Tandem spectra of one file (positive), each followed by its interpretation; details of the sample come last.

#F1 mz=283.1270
81.0702 2 C6H9+
89.0599 5 C4H9O2+
95.0857 3 C7H11+
109.1015 3 C8H13+
152.0319 57 C5H7NNaO3+
154.0840 40 C6H13NNaO2+
170.0425 11 C5H9NNaO4+
238.1049 10 C10H17NNaO4+
247.1057 5
265.1163 26 C11H18N2NaO4+
266.1000 3 C11H17NNaO5+
283.1270 100 C11H20N2NaO5+ (precursor)
Annotation: [M+Na]+ of C11H20N2O5; a weak lead is gamma-Glutamylleucine, CC(C)CC(NC(=O)CCC(N)C(=O)O)C(=O)O or something close to it. Class: Carboxylic acids and derivatives. Elutes at 2.5 min.
Structure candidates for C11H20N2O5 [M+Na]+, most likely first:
  14% gamma-Glutamylleucine, CC(C)CC(NC(=O)CCC(N)C(=O)O)C(=O)O
  5% gamma-Glu-Ile, CCC(C)C(NC(=O)CCC(N)C(=O)O)C(=O)O
  81% none of these

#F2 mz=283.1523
69.0697 2 C5H9+
81.0698 3 C6H9+
83.0856 1 C6H11+
89.0599 31 C4H9O2+
95.0856 2 C7H11+
97.1013 1 C7H13+
107.0702 2 C4H11O3+
109.1010 2 C8H13+
133.0859 16 C6H13O3+
177.1118 4 C8H17O4+
265.1578 1
283.1505 100 C13H24NaO5+ (precursor)
Annotation: Ion formula probably C13H24NaO5+. The call may need more than this one scan. Elutes at 2.8 min.

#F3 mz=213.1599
70.0652 3 C4H8N+
73.0761 7 C3H9N2+
81.0700 3 C6H9+
83.0857 2 C6H11+
84.9599 9
88.0759 14 C4H10NO+
93.0702 2 C7H9+
95.0859 5 C7H11+
99.0443 3 C5H7O2+
102.9707 3
107.0859 4 C8H11+
109.0653 3 C7H9O+
111.0810 3 C7H11O+
119.0857 2 C9H11+
121.1015 2
123.0803 2
125.0963 2
130.0862 3 C6H12NO2+
135.1171 3 C10H15+
143.9967 7
149.0958 4 C10H13O+
149.1324 3
151.1232 5 C9H15N2+
153.0909 5 C9H13O2+
153.1021 3 C8H13N2O+
154.0862 2 C8H12NO2+
165.1388 5 C10H17N2+
168.1019 3 C9H14NO2+
171.1127 4 C8H15N2O2+
177.0910 3
177.1270 3
195.1004 5
195.1133 4
195.1504 13
196.1338 10 C11H18NO2+
213.1597 100 C11H21N2O2+ (precursor)
Annotation: Ion formula probably C11H21N2O2+. Elutes at 2.3 min.

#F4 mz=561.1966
69.0699 5 C5H9+
84.0445 43 C4H6NO+
86.0966 100 C5H12N+
103.0388 8 C4H7O3+
132.1020 76 C6H14NO2+
170.1178 11 C9H16NO2+
186.0761 15 C8H12NO4+
198.1125 55 C10H16NO3+
204.0869 55 C8H14NO5+
272.1501 5 C13H22NO5+
317.1700 8 C14H25N2O6+
318.1551 17 C14H24NO7+
335.1820 82 C14H27N2O7+
561.1945 56 C20H37N2O14S+ (precursor)
Annotation: Ion formula probably C20H37N2O14S+. Elutes at 2.4 min.

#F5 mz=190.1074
70.0651 7
81.0700 8 C6H9+
109.0651 10 C7H9O+
111.0442 9 C6H7O2+
127.0754 12 C7H11O2+
137.0596 63 C8H9O2+
149.0235 25
155.0703 29 C8H11O3+
162.0549 38
166.9873 5
172.0757 6
173.0808 100 C8H13O4+
Annotation: Likely formula C8H12O4 ([M+NH4]+, ion C8H16NO4+). Elutes at 2.8 min.

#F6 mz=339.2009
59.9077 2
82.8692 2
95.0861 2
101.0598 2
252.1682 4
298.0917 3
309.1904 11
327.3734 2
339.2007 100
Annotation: Neutral losses: CH2O to 309.1904. Small ions: 101.0598 C5H9O2+, 95.0861 C7H11+. Elutes at 2.4 min.

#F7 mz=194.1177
58.0654 7 C3H8N+
105.0701 3 C8H9+
107.0493 1 C7H7O+
129.9791 1
130.0167 5
134.0964 1 C9H12N+
135.0441 20 C8H7O2+
136.1121 2 C9H14N+
148.0274 2
148.0756 1 C9H10NO+
149.0713 1
162.0915 1 C10H12NO+
176.0706 12
176.1066 5 C11H14NO+
176.1432 1
177.1133 1
194.1175 100 C11H16NO2+ (precursor)
Annotation: Likely formula C11H15NO2 ([M+H]+, ion C11H16NO2+). Elutes at 2.7 min.

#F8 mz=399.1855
162.8266 3
170.8195 3
312.1523 5 C12H23N3NaO5+
369.1747 10 C14H26N4NaO6+
381.1752 12 C15H26N4NaO6+
399.1845 100 C15H28N4NaO7+ (precursor)
Annotation: Ion formula probably C15H28N4NaO7+. Elutes at 2.5 min.

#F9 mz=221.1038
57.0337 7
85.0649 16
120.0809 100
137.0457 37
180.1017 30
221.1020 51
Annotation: Small ions: 137.0457 C5H5N4O+, 120.0809 C8H10N+, 85.0649 C5H9O+, 57.0337 C3H5O+. Elutes at 2.6 min.

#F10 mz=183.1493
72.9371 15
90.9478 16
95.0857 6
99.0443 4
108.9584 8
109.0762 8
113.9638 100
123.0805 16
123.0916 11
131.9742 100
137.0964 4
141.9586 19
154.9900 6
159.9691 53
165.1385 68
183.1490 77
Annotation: Ion formula probably C10H19N2O+. Much of the strong signal is not assigned to this ion. Elutes at 2.3 min.

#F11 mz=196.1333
72.9372 3
73.0284 3 C3H5O2+
89.0601 1
90.9479 2
95.0496 4 C6H7O+
98.0604 1 C5H8NO+
107.0858 1 C8H11+
108.9585 1
109.1014 3 C8H13+
113.9639 22
123.1170 3 C9H15+
131.9742 23
133.1013 1 C10H13+
136.0753 4 C8H10NO+
137.0597 1 C8H9O2+
137.0961 7
149.9614 2
150.0914 2 C9H12NO+
151.1118 2 C10H15O+
154.9902 2
160.1121 1 C11H14N+
161.0961 1 C11H13O+
164.0698 2
167.9713 1
168.1018 1 C9H14NO2+
172.9772 2
178.0865 4
178.1225 18 C11H16NO+
179.1065 25 C11H15O2+
196.1331 100 C11H18NO2+ (precursor)
Annotation: Ion formula probably C11H18NO2+. Elutes at 2.5 min.

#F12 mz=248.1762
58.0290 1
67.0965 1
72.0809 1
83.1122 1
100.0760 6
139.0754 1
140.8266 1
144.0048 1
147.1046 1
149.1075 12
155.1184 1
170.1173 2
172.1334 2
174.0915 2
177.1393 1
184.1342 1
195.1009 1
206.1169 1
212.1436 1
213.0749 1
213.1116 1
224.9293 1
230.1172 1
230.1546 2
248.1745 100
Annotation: Small ions: 155.1184 C8H15N2O+, 149.1075 C9H13N2+, 100.0760 C5H10NO+, 72.0809 C4H10N+, 58.0290 C2H4NO+. Candidate ion formulas, none certain: C14H22N3O+ (score 0.16, explains 45%). Elutes at 2.3 min.

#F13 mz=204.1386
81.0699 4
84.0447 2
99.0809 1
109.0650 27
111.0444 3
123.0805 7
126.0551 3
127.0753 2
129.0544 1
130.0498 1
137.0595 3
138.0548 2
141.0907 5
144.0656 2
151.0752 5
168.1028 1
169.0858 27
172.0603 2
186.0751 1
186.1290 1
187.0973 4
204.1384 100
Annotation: Ion formula probably C13H18NO+. The call may need more than this one scan. Elutes at 2.2 min.

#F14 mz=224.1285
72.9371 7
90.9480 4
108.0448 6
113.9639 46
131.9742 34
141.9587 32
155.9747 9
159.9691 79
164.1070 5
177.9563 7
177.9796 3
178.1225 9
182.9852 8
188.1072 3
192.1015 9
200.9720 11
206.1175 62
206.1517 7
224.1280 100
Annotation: Ion formula probably C12H18NO3+. Much of the strong signal is not assigned to this ion. Elutes at 2.9 min.

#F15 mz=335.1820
72.0808 8 C4H10N+
84.0446 12 C4H6NO+
86.0966 41 C5H12N+
98.0603 6 C5H8NO+
103.0393 5 C4H7O3+
126.0550 19 C6H8NO2+
132.1019 14 C6H14NO2+
138.0548 100 C7H8NO2+
144.0656 23 C6H10NO3+
168.0654 37 C8H10NO3+
186.0760 41 C8H12NO4+
188.1287 5 C9H18NO3+
198.1126 7 C10H16NO3+
206.1391 6 C9H20NO4+
290.1234 33 C12H20NO7+
318.1540 4 C14H24NO7+
335.1825 10 C14H27N2O7+ (precursor)
Annotation: Ion formula probably C14H27N2O7+. Class: Organooxygen compounds. Elutes at 2.5 min.

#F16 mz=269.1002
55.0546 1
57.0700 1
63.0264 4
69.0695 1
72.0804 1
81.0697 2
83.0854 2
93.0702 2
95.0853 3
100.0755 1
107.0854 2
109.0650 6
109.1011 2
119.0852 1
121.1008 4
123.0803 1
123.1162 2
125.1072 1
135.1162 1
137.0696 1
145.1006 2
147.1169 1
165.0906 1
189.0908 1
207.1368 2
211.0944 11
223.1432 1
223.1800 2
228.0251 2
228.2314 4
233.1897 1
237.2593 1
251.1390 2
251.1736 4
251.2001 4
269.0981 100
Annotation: Small ions: 119.0852 C9H11+, 109.1011 C8H13+, 109.0650 C7H9O+, 107.0854 C8H11+, 100.0755 C5H10NO+, 95.0853 C7H11+, 93.0702 C7H9+, 83.0854 C6H11+, 81.0697 C6H9+, 72.0804 C4H10N+, 69.0695 C5H9+, 57.0700 C4H9+, 55.0546 C4H7+. Elutes at 2.8 min.

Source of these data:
Listed for the study as a whole: environmental samples, Synechococcus
MS platform: Q Exactive
Run details: material: Synechococcus algae extract only; method: positive mode, Q Exactive, MS2 DDA
Dataset: DOM LCMS Interlab Ring Trial - Lab 2
